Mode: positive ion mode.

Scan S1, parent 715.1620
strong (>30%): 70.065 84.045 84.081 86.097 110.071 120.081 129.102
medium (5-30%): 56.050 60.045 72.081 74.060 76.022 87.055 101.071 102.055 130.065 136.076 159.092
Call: Fragments with one fitting formula: 159.092 C10H11N2+, 136.076 C8H10NO+, 130.065 C9H8N+, 129.102 C6H13N2O+, 120.081 C8H10N+, 110.071 C5H8N3+, 102.055 C4H8NO2+, 101.071 C4H9N2O+, 87.055 C3H7N2O+, 86.097 C5H12N+, 84.081 C5H10N+, 84.045 C4H6NO+, 74.060 C3H8NO+, 72.081 C4H10N+, 70.065 C4H8N+, 60.045 C2H6NO+, 56.050 C3H6N+. Possible markers: 136.076 (tyrosine immonium), 120.081 (phenylalanine immonium), 110.071 (histidine immonium). Candidate ion formulas, none certain: C32H31N2O17+, score 0.29. It comes off at 4.5 min.

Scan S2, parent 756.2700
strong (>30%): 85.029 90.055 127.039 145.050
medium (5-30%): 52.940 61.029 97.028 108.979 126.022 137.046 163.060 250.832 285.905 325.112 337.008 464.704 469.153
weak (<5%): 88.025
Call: Ion formula probably C34H46NO18+. (p = 0.76). It comes off at 0.3 min.
Peaks:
- 61.029 = C2H5O2+
- 85.029 = C4H5O2+
- 97.028 = C5H5O2+
- 127.039 = C6H7O3+
- 145.050 = C6H9O4+
- 163.060 = C6H11O5+
- 325.112 = C12H21O10+

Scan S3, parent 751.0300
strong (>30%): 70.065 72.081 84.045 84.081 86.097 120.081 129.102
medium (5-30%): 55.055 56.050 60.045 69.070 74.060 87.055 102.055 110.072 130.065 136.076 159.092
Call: Fragments with one fitting formula: 159.092 C10H11N2+, 136.076 C8H10NO+, 130.065 C9H8N+, 129.102 C6H13N2O+, 120.081 C8H10N+, 110.072 C5H8N3+, 102.055 C4H8NO2+, 87.055 C3H7N2O+, 86.097 C5H12N+, 84.081 C5H10N+, 84.045 C4H6NO+, 74.060 C3H8NO+, 72.081 C4H10N+, 70.065 C4H8N+, 69.070 C5H9+, 60.045 C2H6NO+, 56.050 C3H6N+, 55.055 C4H7+. Possible markers: 136.076 (tyrosine immonium), 120.081 (phenylalanine immonium), 110.072 (histidine immonium). It comes off at 4.7 min.

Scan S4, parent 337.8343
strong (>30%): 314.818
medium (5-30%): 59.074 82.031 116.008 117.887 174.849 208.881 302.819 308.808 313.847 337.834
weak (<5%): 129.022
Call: Likely inorganic or metal-containing ion. (p = 0.65). It comes off at 12.2 min.

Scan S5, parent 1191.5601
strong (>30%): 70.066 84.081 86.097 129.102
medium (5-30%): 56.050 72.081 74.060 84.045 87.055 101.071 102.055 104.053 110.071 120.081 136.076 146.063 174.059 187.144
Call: Fragments with one fitting formula: 136.076 C8H10NO+, 129.102 C6H13N2O+, 120.081 C8H10N+, 110.071 C5H8N3+, 102.055 C4H8NO2+, 101.071 C4H9N2O+, 87.055 C3H7N2O+, 86.097 C5H12N+, 84.081 C5H10N+, 84.045 C4H6NO+, 74.060 C3H8NO+, 72.081 C4H10N+, 70.066 C4H8N+, 56.050 C3H6N+. Possible markers: 120.081 (phenylalanine immonium), 86.097 (leucine or isoleucine immonium), 84.081 (lysine or pipecolate immonium). It comes off at 4.1 min.

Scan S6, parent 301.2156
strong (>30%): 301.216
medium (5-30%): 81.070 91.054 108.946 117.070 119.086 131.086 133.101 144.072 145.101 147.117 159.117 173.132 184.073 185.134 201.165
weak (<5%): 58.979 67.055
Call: Candidate ion formulas, none certain: C20H29O2+, score 0.73. Under C20H29O2+: fragments: 201.165 C15H21+, 173.132 C13H17+, 159.117 C12H15+, 147.117 C11H15+, 145.101 C11H13+, 133.101 C10H13+, 131.086 C10H11+, 119.086 C9H11+, 117.070 C9H9+, 91.054 C7H7+, 81.070 C6H9+, 67.055 C5H7+. It comes off at 6.1 min.

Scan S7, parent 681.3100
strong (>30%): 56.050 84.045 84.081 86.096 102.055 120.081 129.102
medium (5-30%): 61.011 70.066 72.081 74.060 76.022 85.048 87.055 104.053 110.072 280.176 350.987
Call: Fragments with one fitting formula: 129.102 C6H13N2O+, 120.081 C8H10N+, 102.055 C4H8NO2+, 87.055 C3H7N2O+, 86.096 C5H12N+, 84.081 C5H10N+, 84.045 C4H6NO+, 74.060 C3H8NO+, 72.081 C4H10N+, 70.066 C4H8N+, 56.050 C3H6N+. Possible markers: 120.081 (phenylalanine immonium), 86.096 (leucine or isoleucine immonium), 84.081 (lysine or pipecolate immonium). It comes off at 12.0 min.

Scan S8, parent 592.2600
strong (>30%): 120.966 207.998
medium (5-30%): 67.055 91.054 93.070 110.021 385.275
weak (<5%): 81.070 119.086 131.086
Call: Fragments with one fitting formula: 93.070 C7H9+, 91.054 C7H7+, 67.055 C5H7+. It comes off at 5.9 min.

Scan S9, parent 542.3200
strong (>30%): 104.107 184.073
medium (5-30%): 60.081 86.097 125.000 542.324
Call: Fragments with one fitting formula: 104.107 C5H14NO+, 86.097 C5H12N+, 60.081 C3H10N+. Possible markers: 104.107 (choline). It comes off at 5.1 min.

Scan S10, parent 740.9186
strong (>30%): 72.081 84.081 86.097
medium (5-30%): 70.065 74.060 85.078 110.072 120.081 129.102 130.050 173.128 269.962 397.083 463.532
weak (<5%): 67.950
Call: Fragments with one fitting formula: 130.050 C5H8NO3+, 129.102 C6H13N2O+, 120.081 C8H10N+, 110.072 C5H8N3+, 86.097 C5H12N+, 84.081 C5H10N+, 74.060 C3H8NO+, 72.081 C4H10N+, 70.065 C4H8N+. Possible markers: 86.097 (leucine or isoleucine immonium), 84.081 (lysine or pipecolate immonium), 70.065 (proline immonium). It comes off at 4.0 min.

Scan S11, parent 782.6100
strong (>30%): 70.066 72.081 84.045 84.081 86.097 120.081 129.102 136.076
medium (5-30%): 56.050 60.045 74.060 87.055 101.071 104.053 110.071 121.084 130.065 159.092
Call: Fragments with one fitting formula: 159.092 C10H11N2+, 136.076 C8H10NO+, 130.065 C9H8N+, 129.102 C6H13N2O+, 120.081 C8H10N+, 110.071 C5H8N3+, 101.071 C4H9N2O+, 87.055 C3H7N2O+, 86.097 C5H12N+, 84.081 C5H10N+, 84.045 C4H6NO+, 74.060 C3H8NO+, 72.081 C4H10N+, 70.066 C4H8N+, 60.045 C2H6NO+, 56.050 C3H6N+. Possible markers: 136.076 (tyrosine immonium), 120.081 (phenylalanine immonium), 110.071 (histidine immonium). It comes off at 5.2 min.

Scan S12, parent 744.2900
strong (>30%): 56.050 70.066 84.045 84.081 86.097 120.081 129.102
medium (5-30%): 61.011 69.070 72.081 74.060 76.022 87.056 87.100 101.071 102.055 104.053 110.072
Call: Fragments with one fitting formula: 129.102 C6H13N2O+, 120.081 C8H10N+, 102.055 C4H8NO2+, 101.071 C4H9N2O+, 87.056 C3H7N2O+, 86.097 C5H12N+, 84.081 C5H10N+, 84.045 C4H6NO+, 74.060 C3H8NO+, 72.081 C4H10N+, 70.066 C4H8N+, 69.070 C5H9+, 56.050 C3H6N+. Possible markers: 120.081 (phenylalanine immonium), 86.097 (leucine or isoleucine immonium), 84.081 (lysine or pipecolate immonium). It comes off at 4.1 min.

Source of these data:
Organism or sample type: Mus musculus
MS platform: Q Exactive
Material: liver
Extract: methanol-water (1:1)
Method: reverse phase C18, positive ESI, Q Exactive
Project: ABX 3D Mouse Plates 1-16
MassIVE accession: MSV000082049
